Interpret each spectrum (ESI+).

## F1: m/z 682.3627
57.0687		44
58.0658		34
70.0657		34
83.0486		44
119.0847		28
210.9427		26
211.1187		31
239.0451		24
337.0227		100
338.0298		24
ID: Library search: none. No formula scored well. By mass alone: 119.0847 C9H11+, 70.0657 C4H8N+, 58.0658 C3H8N+. Observed at 9.2 min.

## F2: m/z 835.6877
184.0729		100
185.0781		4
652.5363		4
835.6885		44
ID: Ion formula C46H96N2O8P+; adduct and structure open. Observed at 9.6 min.

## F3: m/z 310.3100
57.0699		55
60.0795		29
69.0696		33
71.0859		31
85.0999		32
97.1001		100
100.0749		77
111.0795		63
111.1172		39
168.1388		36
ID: A weak lead: FA 20:1 amide, C20H39NO, [M+H]+. Observed at 9.7 min.

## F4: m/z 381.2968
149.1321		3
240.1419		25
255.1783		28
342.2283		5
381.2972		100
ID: Ion formula probably C21H42NaO4+. Another ion of the same compound would help confirm this. Observed at 9.8 min.

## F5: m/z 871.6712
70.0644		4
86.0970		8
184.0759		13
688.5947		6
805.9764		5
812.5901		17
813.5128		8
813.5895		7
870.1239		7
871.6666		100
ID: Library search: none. No formula scored well. By mass alone: 86.0970 C5H12N+, 70.0644 C4H8N+. Observed at 10.2 min.

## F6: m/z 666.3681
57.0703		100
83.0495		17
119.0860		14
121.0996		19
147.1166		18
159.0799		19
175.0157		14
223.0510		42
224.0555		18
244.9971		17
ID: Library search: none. No formula scored well. By mass alone: 147.1166 C11H15+, 119.0860 C9H11+, 83.0495 C5H7O+, 57.0703 C4H9+. Observed at 10.5 min.

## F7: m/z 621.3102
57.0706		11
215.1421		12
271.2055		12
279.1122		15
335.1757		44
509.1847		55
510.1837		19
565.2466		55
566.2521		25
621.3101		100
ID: Ion formula probably C33H51O7P2+. This scan alone may not settle the call. Observed at 10.5 min.
Chance of each structure for C33H50O7P2 [M+H]+: CC(C)(C)c1ccc(OP2OCC3(CO2)COP(=O)(Oc2ccc(C(C)(C)C)cc2C(C)(C)C)OC3)c(C(C)(C)C)c1 (0.12); CC(C)(C)c1ccc(OP2OCC3(CO2)COP(Oc2ccc(C(C)(C)C)cc2C(C)(C)CO)OC3)c(C(C)(C)C)c1 (in silico) (0.03); other (0.85)

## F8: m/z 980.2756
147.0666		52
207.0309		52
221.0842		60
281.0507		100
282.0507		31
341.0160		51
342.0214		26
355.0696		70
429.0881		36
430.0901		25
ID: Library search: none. No formula scored well. Observed at 11.1 min.

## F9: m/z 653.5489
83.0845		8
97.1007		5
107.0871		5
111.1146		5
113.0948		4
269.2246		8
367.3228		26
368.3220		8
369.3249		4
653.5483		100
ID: Fragments: 269.2246 C20H29+, 83.0845 C6H11+. Ion formula probably C43H73O4+. Observed at 11.5 min.

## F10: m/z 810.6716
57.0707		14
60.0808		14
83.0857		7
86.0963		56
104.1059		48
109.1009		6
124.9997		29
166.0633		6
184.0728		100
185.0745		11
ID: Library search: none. No formula scored well. By mass alone: 104.1059 C5H14NO+, 86.0963 C5H12N+, 83.0857 C6H11+, 60.0808 C3H10N+, 57.0707 C4H9+. Observed at 11.5 min.

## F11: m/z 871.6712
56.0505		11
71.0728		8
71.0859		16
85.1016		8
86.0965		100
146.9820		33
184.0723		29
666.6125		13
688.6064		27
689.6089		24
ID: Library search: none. No formula scored well. By mass alone: 86.0965 C5H12N+, 85.1016 C6H13+, 71.0859 C5H11+. Observed at 11.6 min.

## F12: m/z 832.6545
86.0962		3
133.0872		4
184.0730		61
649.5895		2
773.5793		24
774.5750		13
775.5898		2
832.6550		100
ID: Ion formula probably C50H91NO6P+. This scan alone may not settle the call. Observed at 11.7 min.

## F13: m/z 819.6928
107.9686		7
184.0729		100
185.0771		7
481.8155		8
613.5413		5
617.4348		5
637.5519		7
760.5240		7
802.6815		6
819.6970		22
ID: Peaks explained: 637.5519 C36H78O6P+, 184.0729 C5H15NO4P+. Likely the lipid PC O-38:1 (C46H92NO7P, [M+NH4]+). Observed at 11.8 min.

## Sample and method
Organism or sample type: Tolypocladium inflatum
Instrument: 6545 Q-TOF LC/MS
Preparation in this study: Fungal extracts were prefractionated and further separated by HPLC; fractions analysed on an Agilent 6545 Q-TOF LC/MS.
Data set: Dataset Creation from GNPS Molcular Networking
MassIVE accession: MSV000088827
